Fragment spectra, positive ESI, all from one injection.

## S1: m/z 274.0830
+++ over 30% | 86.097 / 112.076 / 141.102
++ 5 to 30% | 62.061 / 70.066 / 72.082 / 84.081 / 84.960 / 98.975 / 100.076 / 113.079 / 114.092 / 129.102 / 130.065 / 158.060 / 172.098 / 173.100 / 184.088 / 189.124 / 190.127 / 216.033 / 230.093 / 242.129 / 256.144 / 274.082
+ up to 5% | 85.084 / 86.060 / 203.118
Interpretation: Small ions: 172.098 C8H14NO3+, 130.065 C9H8N+, 114.092 C6H12NO+, 112.076 C6H10NO+, 100.076 C5H10NO+, 86.097 C5H12N+, 84.081 C5H10N+, 72.082 C4H10N+, 70.066 C4H8N+, 62.061 C2H8NO+. Often a marker: 86.097 (leucine or isoleucine immonium), 84.081 (lysine or pipecolate immonium), 70.066 (proline immonium); isomers are possible. No formula scored well. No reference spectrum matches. Eluted at 353 s.

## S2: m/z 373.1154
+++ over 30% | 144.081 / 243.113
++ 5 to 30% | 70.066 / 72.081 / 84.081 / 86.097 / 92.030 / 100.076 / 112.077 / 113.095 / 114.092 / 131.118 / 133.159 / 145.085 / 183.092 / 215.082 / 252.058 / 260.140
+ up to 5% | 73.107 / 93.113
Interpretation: Small ions: 144.081 C10H10N+, 131.118 C6H15N2O+, 114.092 C6H12NO+, 100.076 C5H10NO+, 86.097 C5H12N+, 84.081 C5H10N+, 72.081 C4H10N+, 70.066 C4H8N+. Often a marker: 86.097 (leucine or isoleucine immonium), 84.081 (lysine or pipecolate immonium), 70.066 (proline immonium); isomers are possible. No formula scored well. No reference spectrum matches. Eluted at 350 s.

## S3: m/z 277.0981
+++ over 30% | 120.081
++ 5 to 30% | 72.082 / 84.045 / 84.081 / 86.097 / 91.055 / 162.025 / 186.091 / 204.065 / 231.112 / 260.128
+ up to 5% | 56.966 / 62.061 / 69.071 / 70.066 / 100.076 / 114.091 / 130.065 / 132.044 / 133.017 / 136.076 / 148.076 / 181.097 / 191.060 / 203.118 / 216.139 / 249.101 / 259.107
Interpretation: Small ions: 120.081 C8H10N+, 91.055 C7H7+, 86.097 C5H12N+, 84.081 C5H10N+, 84.045 C4H6NO+, 72.082 C4H10N+. Often a marker: 120.081 (phenylalanine immonium), 84.045 (glutamate or glutamine fragment); isomers are possible. Formula candidates: C17H13N2O2+ 0.08. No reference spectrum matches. Eluted at 356 s.

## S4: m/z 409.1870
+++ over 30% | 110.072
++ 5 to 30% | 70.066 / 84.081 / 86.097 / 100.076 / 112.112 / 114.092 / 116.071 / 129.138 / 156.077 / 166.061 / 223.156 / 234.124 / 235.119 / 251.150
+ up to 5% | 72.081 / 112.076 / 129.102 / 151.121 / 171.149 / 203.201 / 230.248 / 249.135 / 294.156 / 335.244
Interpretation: Best ion formula, uncertain: C22H25N4O4+. The call may need more than this one scan. Estimated probability 0.59. Eluted at 350 s.
Annotated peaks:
70.066 C4H8N+
72.081 C4H10N+
84.081 C5H10N+
86.097 C5H12N+
100.076 C5H10NO+
110.072 C5H8N3+
112.112 C7H14N+
114.092 C6H12NO+
116.071 C5H10NO2+
129.138 C7H17N2+
156.077 C6H10N3O2+
166.061 C7H8N3O2+
223.156 C11H19N4O+ loss of C11H6O3
234.124 C12H16N3O2+ loss of C10H9NO2
235.119 C11H15N4O2+ loss of C11H10O2
249.135 C12H17N4O2+ loss of C10H8O2

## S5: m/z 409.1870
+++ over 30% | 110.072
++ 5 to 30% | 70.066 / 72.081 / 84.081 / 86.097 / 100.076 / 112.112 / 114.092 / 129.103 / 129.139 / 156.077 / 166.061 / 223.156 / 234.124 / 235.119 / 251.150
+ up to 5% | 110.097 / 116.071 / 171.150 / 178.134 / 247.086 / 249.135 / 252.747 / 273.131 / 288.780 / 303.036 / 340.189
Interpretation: Best ion formula, uncertain: C22H25N4O4+. The call may need more than this one scan. Estimated probability 0.60. Eluted at 350 s.
Annotated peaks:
70.066 C4H8N+
72.081 C4H10N+
84.081 C5H10N+
86.097 C5H12N+
100.076 C5H10NO+
110.072 C5H8N3+
112.112 C7H14N+
114.092 C6H12NO+
116.071 C5H10NO2+
129.103 C6H13N2O+
129.139 C7H17N2+
156.077 C6H10N3O2+
166.061 C7H8N3O2+
223.156 C11H19N4O+ loss of C11H6O3
234.124 C12H16N3O2+ loss of C10H9NO2
235.119 C11H15N4O2+ loss of C11H10O2
249.135 C12H17N4O2+ loss of C10H8O2
251.150 C12H19N4O2+ loss of C10H6O2

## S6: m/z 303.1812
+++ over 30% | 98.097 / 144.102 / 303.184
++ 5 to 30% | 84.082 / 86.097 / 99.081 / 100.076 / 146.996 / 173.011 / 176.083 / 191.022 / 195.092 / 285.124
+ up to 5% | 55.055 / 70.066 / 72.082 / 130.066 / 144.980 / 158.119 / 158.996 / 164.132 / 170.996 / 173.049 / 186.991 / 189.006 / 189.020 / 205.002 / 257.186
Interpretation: Formula candidates: C16H23N4O2+ 0.54. Top candidate: [M+H]+ of C16H22N4O2. Assuming C16H23N4O2+: assigned ions: 195.092 C13H11N2+, 176.083 C9H10N3O+, 158.119 C8H16NO2+, 144.102 C7H14NO2+, 100.076 C5H10NO+, 99.081 C6H11O+, 98.097 C6H12N+, 86.097 C5H12N+, 84.082 C5H10N+, 72.082 C4H10N+, 70.066 C4H8N+. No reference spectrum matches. Eluted at 356 s.

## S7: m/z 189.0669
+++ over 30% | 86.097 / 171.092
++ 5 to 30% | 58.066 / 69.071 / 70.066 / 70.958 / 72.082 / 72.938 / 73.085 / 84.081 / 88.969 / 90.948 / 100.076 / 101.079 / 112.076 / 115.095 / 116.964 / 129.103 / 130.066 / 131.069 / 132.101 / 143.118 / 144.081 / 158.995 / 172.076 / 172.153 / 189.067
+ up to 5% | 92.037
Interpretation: Small ions: 130.066 C9H8N+, 112.076 C6H10NO+, 69.071 C5H9+. No formula scored well. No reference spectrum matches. Eluted at 355 s.

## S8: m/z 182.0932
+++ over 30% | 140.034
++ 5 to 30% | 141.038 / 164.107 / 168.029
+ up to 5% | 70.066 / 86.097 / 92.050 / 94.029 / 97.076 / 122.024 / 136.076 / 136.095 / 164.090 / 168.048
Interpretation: Best ion formula, uncertain: C8H12N3O2+. A better scan would help confirm this. Some main peaks are unassigned, so the spectrum may be mixed. Eluted at 352 s.

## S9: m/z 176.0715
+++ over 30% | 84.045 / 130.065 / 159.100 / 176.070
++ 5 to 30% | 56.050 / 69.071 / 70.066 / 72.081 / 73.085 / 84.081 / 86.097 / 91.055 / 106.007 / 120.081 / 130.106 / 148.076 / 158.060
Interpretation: Precursor loses H2O to 158.060, CO to 148.076. Small ions: 130.065 C9H8N+, 120.081 C8H10N+, 91.055 C7H7+, 84.045 C4H6NO+, 70.066 C4H8N+, 56.050 C3H6N+. Often a marker: 130.065 (indole methylene), 84.045 (glutamate or glutamine fragment), 70.066 (proline immonium); isomers are possible. No formula scored well. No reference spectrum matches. Eluted at 352 s.

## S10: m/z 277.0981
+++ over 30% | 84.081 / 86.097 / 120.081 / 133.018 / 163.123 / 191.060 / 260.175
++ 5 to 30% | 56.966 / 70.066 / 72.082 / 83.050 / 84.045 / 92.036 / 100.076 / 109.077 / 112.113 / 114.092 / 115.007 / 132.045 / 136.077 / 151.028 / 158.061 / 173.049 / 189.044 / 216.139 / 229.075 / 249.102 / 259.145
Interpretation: Likely calcium adduct ion: CaC13H19NO3+. Estimated probability 0.59. Eluted at 353 s.

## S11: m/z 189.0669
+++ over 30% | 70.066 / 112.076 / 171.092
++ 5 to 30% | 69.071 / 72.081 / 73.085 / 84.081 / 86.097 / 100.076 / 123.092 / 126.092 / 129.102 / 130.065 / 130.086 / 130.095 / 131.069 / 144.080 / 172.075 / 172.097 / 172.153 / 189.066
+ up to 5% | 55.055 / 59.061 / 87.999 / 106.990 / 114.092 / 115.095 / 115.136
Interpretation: Small ions: 130.065 C9H8N+, 126.092 C7H12NO+, 123.092 C7H11N2+, 112.076 C6H10NO+, 69.071 C5H9+. No formula scored well. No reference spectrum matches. Eluted at 352 s.

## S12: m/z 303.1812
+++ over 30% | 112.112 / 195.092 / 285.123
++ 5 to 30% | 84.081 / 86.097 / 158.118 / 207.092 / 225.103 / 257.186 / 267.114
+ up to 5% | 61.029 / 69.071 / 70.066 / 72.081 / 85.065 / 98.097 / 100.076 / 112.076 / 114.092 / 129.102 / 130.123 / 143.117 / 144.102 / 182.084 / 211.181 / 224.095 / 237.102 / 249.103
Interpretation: Small ions: 112.112 C7H14N+, 86.097 C5H12N+, 84.081 C5H10N+. No formula scored well. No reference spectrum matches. Eluted at 353 s.

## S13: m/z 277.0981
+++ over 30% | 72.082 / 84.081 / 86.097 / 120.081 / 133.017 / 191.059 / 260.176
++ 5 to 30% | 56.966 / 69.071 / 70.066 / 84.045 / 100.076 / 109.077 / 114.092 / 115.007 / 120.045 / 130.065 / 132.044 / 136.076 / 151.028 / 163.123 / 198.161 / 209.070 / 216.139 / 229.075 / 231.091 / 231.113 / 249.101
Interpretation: Likely calcium adduct ion: CaC13H19NO3+. Estimated probability 0.59. Eluted at 353 s.

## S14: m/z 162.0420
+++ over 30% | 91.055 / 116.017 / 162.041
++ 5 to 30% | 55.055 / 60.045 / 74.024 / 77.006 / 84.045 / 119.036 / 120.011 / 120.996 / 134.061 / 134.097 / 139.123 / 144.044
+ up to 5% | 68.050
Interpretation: Precursor loses HNCO to 119.036. Small ions: 119.036 C5H3N4+, 84.045 C4H6NO+, 74.024 C2H4NO2+, 68.050 C4H6N+. No formula scored well. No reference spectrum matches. Eluted at 357 s.

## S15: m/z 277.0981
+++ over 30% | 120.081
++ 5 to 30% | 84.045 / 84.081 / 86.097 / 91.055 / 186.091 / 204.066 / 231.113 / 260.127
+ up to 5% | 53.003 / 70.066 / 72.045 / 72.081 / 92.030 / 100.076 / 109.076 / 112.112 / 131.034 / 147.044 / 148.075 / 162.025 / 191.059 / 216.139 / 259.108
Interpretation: Small ions: 120.081 C8H10N+, 91.055 C7H7+, 86.097 C5H12N+, 84.081 C5H10N+, 84.045 C4H6NO+. Often a marker: 120.081 (phenylalanine immonium), 84.045 (glutamate or glutamine fragment); isomers are possible. No formula scored well. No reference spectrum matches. Eluted at 356 s.

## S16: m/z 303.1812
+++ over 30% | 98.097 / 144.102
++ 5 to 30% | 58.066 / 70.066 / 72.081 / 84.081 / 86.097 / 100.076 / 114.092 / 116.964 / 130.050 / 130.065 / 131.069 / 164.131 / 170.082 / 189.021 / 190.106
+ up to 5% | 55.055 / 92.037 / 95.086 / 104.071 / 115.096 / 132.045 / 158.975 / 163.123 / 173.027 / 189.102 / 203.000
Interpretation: Small ions: 144.102 C7H14NO2+, 130.065 C9H8N+, 114.092 C6H12NO+, 100.076 C5H10NO+, 98.097 C6H12N+, 86.097 C5H12N+, 84.081 C5H10N+, 72.081 C4H10N+, 70.066 C4H8N+, 58.066 C3H8N+. Formula candidates: C16H23N4O2+ 0.22. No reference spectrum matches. Eluted at 350 s.

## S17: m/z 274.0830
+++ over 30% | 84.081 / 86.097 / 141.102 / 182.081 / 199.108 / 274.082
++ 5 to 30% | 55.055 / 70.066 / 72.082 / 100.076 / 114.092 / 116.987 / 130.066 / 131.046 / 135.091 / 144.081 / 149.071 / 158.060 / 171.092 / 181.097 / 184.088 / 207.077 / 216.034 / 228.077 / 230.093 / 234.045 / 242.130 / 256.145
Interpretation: Precursor loses CO2 to 230.093. Small ions: 171.092 C11H11N2+, 144.081 C10H10N+, 130.066 C9H8N+, 114.092 C6H12NO+, 100.076 C5H10NO+, 86.097 C5H12N+, 84.081 C5H10N+, 72.082 C4H10N+, 70.066 C4H8N+. Often a marker: 130.066 (indole methylene), 86.097 (leucine or isoleucine immonium), 84.081 (lysine or pipecolate immonium); isomers are possible. No formula scored well. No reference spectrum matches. Eluted at 349 s.

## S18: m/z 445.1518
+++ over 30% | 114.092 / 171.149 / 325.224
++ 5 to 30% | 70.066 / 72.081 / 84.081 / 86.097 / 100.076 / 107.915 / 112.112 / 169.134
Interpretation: Small ions: 169.134 C9H17N2O+, 114.092 C6H12NO+, 112.112 C7H14N+, 100.076 C5H10NO+, 86.097 C5H12N+, 84.081 C5H10N+, 72.081 C4H10N+, 70.066 C4H8N+. Often a marker: 86.097 (leucine or isoleucine immonium); isomers are possible. No formula scored well. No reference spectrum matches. Eluted at 351 s.

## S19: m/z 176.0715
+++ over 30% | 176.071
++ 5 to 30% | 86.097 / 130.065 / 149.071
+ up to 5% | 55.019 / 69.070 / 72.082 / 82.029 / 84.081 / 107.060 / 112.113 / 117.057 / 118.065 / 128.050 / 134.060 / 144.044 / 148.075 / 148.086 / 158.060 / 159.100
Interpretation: Small ions: 130.065 C9H8N+, 128.050 C9H6N+, 82.029 C4H4NO+. Often a marker: 130.065 (indole methylene); isomers are possible. No formula scored well. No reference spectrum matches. Eluted at 355 s.

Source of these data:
Organism: Caenorhabditis elegans
Instrument: Q Exactive HF
Study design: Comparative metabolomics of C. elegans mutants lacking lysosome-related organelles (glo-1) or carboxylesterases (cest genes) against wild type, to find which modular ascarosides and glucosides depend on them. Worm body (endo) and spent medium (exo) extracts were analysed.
Method: MS2 acquisition: prm
Genotype: wild type (N2)
Material: spent medium (exo-metabolome)
Dataset: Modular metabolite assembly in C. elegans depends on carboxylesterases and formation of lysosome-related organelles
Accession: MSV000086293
